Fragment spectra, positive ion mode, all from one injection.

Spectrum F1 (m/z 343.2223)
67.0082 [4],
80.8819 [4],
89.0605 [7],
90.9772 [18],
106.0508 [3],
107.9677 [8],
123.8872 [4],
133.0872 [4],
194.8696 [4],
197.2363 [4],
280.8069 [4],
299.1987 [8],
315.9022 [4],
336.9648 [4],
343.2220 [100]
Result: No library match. Formula: undetermined. Small ions: 106.0508 C3H8NO3+, 89.0605 C4H9O2+. Elutes at 386 s.

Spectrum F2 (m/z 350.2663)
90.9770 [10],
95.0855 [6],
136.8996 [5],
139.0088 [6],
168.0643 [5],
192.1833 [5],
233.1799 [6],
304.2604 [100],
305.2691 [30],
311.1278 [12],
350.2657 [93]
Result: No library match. Formula: undetermined. Losses from the precursor: CH2O2 to 304.2604. Small ions: 95.0855 C7H11+. Elutes at 389 s.

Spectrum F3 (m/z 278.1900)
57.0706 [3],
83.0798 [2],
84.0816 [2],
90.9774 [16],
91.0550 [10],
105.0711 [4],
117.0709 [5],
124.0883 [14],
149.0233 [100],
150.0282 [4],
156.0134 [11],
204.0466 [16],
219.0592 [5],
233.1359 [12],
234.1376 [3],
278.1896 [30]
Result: Composition C20H24N+; not identified further. Some main peaks are unassigned, so the spectrum may be mixed. Elutes at 393 s.

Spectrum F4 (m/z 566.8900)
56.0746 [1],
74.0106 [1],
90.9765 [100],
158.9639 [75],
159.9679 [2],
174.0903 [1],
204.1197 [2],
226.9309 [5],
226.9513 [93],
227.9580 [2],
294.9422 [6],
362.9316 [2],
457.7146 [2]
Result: Likely inorganic or metal-containing ion. Estimated probability 0.80. Elutes at 396 s.

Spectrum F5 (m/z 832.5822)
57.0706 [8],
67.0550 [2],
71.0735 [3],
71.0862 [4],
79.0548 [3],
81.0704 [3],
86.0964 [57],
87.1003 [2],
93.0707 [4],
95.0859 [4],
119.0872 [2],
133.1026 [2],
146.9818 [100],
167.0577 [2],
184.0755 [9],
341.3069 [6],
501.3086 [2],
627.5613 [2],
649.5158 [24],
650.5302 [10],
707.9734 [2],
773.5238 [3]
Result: C46H84NNaO8P+; most likely C46H84NO8P as [M+Na]+. No structure assigned. Likely class: Glycerophospholipids. Estimated probability 0.83. Elutes at 395 s.
Peak assignments: 341.3069 = C21H41O3+; 184.0755 = C12H10NO+; 146.9818 = C2H5NaO4P+; 93.0707 = C7H9+; 86.0964 = C5H12N+; 57.0706 = C4H9+

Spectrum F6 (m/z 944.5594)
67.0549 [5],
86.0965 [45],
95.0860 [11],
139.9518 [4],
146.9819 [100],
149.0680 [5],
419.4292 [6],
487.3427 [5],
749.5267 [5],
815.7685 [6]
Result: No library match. Formula: undetermined. Small ions: 95.0860 C7H11+, 86.0965 C5H12N+. Elutes at 385 s.

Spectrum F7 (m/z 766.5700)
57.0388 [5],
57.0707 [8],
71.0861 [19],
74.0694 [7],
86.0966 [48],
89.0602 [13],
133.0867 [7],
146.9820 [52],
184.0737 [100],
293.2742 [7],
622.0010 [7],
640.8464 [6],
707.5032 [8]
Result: Best ion formula, uncertain: C44H81NO7P+. Likely class: Glycerophospholipids. Estimated probability 0.79. Elutes at 397 s.
Peak assignments: 707.5032 = C41H72O7P+ loss of C3H9N; 184.0737 = C5H15NO4P+; 86.0966 = C5H12N+; 71.0861 = C5H11+; 57.0707 = C4H9+

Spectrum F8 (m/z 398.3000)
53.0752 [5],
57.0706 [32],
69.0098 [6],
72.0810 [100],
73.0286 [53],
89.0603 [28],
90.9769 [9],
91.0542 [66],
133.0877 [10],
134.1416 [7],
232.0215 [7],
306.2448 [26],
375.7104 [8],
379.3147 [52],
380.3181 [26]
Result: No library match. Formula: undetermined. Small ions: 91.0542 C7H7+, 89.0603 C4H9O2+, 73.0286 C3H5O2+, 72.0810 C4H10N+, 57.0706 C4H9+. Elutes at 387 s.

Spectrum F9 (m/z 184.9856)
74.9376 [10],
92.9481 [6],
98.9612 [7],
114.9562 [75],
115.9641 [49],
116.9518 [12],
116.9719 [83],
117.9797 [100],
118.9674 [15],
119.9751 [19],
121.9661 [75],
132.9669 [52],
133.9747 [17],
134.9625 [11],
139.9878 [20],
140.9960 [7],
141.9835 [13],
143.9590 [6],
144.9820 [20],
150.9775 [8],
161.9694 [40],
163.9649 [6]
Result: Likely inorganic or metal-containing ion. Estimated probability 0.80. Elutes at 389 s.

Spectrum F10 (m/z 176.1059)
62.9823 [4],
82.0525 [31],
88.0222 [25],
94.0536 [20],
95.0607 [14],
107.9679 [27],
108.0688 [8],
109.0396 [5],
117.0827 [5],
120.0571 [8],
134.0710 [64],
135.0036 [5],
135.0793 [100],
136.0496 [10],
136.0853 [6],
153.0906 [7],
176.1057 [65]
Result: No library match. Formula: undetermined. Elutes at 389 s.

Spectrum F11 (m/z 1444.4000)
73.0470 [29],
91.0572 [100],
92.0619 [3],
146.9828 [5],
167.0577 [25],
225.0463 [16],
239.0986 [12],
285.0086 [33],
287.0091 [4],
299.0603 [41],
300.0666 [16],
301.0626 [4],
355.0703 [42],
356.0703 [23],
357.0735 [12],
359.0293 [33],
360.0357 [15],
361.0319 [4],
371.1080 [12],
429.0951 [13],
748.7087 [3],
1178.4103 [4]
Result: Likely siloxane background ion. Estimated probability 0.95. Elutes at 386 s.

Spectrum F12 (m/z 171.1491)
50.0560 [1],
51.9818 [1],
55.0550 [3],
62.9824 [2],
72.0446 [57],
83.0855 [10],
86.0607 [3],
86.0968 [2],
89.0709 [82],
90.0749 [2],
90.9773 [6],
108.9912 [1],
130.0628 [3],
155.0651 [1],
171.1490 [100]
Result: C9H19N2O+; most likely C9H18N2O as [M+H]+. No structure assigned. Estimated probability 0.89. Elutes at 393 s.
Structure candidates for C9H18N2O [M+H]+, most likely first: 3-Cyclohexyl-1,1-dimethylurea, CN(C)C(=O)NC1CCCCC1 (28%); not listed (72%)
Peak assignments: 171.1490 = C9H19N2O+ (precursor); 89.0709 = C3H9N2O+ loss of C6H10; 83.0855 = C6H11+ loss of C3H8N2O; 72.0446 = C3H6NO+ loss of C6H13N

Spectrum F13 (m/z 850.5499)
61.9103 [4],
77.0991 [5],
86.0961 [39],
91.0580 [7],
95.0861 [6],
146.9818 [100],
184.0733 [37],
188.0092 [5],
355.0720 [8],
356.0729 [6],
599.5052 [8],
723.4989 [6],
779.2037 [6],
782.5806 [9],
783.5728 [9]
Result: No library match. Formula: undetermined. Small ions: 95.0861 C7H11+, 86.0961 C5H12N+. Elutes at 388 s.

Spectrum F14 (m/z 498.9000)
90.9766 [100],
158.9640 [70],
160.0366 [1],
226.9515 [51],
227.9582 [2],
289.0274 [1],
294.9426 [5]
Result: Probably not a sample metabolite as such: salt cluster ion, C7H3O10F6Na6+. Estimated probability 0.96. Elutes at 394 s.

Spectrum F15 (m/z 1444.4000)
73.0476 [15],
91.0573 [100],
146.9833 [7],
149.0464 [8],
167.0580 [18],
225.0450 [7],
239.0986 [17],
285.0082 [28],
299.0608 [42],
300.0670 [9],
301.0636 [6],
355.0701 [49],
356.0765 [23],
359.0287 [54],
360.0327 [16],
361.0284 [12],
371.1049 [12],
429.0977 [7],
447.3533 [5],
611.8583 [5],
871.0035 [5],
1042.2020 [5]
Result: Likely siloxane background ion. Estimated probability 0.95. Elutes at 397 s.

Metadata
Sample origin: Homo sapiens
Acquired on: Q Exactive
Preparation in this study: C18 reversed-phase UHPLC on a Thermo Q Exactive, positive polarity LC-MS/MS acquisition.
Material: blood plasma
Method: C18 RP-UHPLC, positive mode, Q Exactive
Project: ONR HumanStudy
Accession: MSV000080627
